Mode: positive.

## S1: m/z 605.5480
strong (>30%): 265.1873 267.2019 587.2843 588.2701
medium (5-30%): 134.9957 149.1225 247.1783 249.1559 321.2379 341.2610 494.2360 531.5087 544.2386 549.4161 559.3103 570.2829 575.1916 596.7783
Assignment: Composition C39H73O4+; not identified further. A better scan would help confirm this. Retention 733 s.

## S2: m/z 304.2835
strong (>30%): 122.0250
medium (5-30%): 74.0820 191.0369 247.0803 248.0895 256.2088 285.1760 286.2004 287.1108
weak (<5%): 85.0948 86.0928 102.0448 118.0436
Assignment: Ion formula probably C17H38NO3+. A better scan would help confirm this. Retention 761 s.

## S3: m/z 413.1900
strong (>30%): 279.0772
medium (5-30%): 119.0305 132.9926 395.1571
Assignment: Ion formula probably C22H30NaO6+. A better scan would help confirm this. Much of the strong signal is not assigned to this ion. Retention 750 s.

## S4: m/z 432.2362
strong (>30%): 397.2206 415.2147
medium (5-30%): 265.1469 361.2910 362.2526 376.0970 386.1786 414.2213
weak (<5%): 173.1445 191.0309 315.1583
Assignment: Ion formula probably C24H34NO6+. A better scan would help confirm this. Retention 757 s.

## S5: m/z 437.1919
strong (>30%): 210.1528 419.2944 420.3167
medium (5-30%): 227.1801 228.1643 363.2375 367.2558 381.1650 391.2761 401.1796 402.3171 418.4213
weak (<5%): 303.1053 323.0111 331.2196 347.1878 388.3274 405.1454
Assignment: Ion formula probably C24H30NaO6+. A better scan would help confirm this. Much of the strong signal is not assigned to this ion. Retention 701 s.

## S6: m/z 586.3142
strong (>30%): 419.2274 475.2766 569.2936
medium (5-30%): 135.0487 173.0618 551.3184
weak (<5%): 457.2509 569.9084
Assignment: Composition C36H44NO6+; not identified further. A better scan would help confirm this. Retention 758 s.

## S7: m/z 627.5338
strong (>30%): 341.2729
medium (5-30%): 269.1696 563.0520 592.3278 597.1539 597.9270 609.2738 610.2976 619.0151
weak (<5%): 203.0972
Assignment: Composition C41H71O4+; not identified further. A better scan would help confirm this. Much of the strong signal is not assigned to this ion. Retention 717 s.

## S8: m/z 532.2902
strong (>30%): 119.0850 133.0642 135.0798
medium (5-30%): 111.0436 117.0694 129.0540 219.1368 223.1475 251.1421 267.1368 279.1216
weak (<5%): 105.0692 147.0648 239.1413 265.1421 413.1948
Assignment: Small ions: 135.0798 C9H11O+, 129.0540 C6H9O3+, 119.0850 C9H11+, 117.0694 C9H9+, 111.0436 C6H7O2+. Candidate ion formulas, none certain: C29H42NO8+ (score 0.33, explains 98%); C26H46NO8S+ (score 0.19, explains 95%). Retention 714 s.

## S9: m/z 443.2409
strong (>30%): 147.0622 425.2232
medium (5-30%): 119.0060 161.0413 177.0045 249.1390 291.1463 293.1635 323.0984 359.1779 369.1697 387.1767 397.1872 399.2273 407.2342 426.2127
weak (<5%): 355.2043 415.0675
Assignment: Ion formula probably C26H35O6+. A better scan would help confirm this. Much of the strong signal is not assigned to this ion. Retention 740 s.

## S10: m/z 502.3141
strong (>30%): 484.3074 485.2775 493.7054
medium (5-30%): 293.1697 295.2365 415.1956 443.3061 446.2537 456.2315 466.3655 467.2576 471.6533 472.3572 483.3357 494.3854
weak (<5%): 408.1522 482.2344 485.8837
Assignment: Ion formula probably C29H44NO6+. A better scan would help confirm this. Retention 736 s.

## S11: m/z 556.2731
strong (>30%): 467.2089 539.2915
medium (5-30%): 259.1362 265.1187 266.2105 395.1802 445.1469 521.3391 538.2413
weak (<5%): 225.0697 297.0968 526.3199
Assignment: Ion formula probably C27H42NO11+. A better scan would help confirm this. Retention 703 s.

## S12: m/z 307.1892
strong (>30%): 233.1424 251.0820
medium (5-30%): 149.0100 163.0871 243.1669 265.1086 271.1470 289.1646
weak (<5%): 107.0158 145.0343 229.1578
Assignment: Composition C18H27O4+; not identified further. A better scan would help confirm this. Much of the strong signal is not assigned to this ion. Retention 721 s.

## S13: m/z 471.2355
strong (>30%): 119.0340 [C4H7O4+] 453.2245 [C27H33O6+ (loss of H2O)]
medium (5-30%): 259.0306 335.1404 351.1172 397.2228 435.2059 454.2802
weak (<5%): 133.0094 199.0498 228.9983 315.2213 333.1169 401.2954 415.1850 425.2595
Assignment: Ion formula probably C27H35O7+. Retention 744 s.

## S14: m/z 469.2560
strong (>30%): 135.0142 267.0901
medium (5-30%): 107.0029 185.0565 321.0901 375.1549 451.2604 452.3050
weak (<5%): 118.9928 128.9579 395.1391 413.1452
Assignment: Ion formula probably C28H37O6+. A better scan would help confirm this. Much of the strong signal is not assigned to this ion. Retention 722 s.

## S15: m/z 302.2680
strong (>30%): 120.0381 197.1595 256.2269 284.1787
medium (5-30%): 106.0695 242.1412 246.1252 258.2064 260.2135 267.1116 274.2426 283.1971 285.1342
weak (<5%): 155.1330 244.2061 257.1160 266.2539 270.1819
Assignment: Composition C17H36NO3+; not identified further. A better scan would help confirm this. Much of the strong signal is not assigned to this ion. Retention 702 s.

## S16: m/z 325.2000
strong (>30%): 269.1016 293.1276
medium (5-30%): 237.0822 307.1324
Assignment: Ion formula probably C18H29O5+. A better scan would help confirm this. Much of the strong signal is not assigned to this ion. Retention 708 s.

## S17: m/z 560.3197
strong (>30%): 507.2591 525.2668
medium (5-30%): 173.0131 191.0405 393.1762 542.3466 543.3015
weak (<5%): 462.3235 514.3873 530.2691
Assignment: Ion formula probably C31H46NO8+. A better scan would help confirm this. Retention 754 s.

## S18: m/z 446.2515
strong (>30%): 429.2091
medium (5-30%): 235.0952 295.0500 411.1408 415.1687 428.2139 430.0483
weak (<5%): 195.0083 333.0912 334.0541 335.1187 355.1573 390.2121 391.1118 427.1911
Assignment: Ion formula probably C25H36NO6+. A better scan would help confirm this. Much of the strong signal is not assigned to this ion. Retention 706 s.

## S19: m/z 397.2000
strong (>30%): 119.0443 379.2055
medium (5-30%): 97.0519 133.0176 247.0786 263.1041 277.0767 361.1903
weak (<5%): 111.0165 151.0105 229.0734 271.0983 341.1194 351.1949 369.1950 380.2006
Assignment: Ion formula probably C22H26FN4O2+. A better scan would help confirm this. Much of the strong signal is not assigned to this ion. Retention 734 s.

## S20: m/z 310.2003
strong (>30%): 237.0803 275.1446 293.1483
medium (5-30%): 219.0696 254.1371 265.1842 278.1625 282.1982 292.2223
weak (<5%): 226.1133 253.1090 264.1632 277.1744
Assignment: Composition C17H28NO4+; not identified further. A better scan would help confirm this. Much of the strong signal is not assigned to this ion. Retention 695 s.

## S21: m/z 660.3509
strong (>30%): 173.0387 493.2585 [C30H37O6+]
medium (5-30%): 475.2340 [C29H33NO5+•] 625.3103 643.3347
weak (<5%): 642.4199
Assignment: Likely CC(C)(c1ccc(OCC(O)CO)cc1)c1ccc(OCC(O)COc2ccc(C(C)(C)c3ccc(OCC4CO4)cc3)cc2)cc1 (C39H46O8, [M+NH4]+). Likely class: Benzene and substituted derivatives. A better scan would help confirm this. Retention 700 s.
Chance of each structure for C39H46O8 [M+NH4]+: 72% CC(C)(c1ccc(OCC(O)CO)cc1)c1ccc(OCC(O)COc2ccc(C(C)(C)c3ccc(OCC4CO4)cc3)cc2)cc1; 28% something else

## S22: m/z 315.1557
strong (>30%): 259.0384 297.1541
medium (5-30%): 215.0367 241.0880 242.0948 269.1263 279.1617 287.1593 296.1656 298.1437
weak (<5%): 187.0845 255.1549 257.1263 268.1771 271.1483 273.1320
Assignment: Ion formula probably C17H24NaO4+. This ion alone may not settle the call. Much of the strong signal is not assigned to this ion. Retention 739 s.

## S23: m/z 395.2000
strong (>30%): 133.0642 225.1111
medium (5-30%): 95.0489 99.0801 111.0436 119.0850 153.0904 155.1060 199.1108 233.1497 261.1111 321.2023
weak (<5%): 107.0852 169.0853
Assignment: Small ions: 155.1060 C9H15O2+, 119.0850 C9H11+, 111.0436 C6H7O2+, 99.0801 C6H11O+, 95.0489 C6H7O+. Retention 730 s.

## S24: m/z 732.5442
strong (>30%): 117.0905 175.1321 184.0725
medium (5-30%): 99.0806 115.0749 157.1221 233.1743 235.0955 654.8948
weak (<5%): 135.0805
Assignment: Small ions: 157.1221 C9H17O2+, 117.0905 C6H13O2+, 115.0749 C6H11O2+, 99.0806 C6H11O+. Retention 688 s.

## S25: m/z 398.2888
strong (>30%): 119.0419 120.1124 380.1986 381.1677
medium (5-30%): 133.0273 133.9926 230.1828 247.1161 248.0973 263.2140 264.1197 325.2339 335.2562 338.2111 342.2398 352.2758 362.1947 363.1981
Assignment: Ion formula probably C22H40NO5+. A better scan would help confirm this. Much of the strong signal is not assigned to this ion. Retention 727 s.

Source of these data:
Organism: Homo sapiens
Instrument: LTQ Orbitrap Velos
Preparation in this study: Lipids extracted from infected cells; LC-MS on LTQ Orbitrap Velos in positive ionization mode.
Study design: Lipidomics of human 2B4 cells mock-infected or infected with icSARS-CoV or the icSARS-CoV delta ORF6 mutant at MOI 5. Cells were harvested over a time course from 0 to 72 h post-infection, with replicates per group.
This injection: strain: 2B4; treatment: mock infection; time: 12 h post-infection; method: lipidomics, positive ionization, LTQ Orbitrap Velos; dose: MOI 5; material: cells
Study: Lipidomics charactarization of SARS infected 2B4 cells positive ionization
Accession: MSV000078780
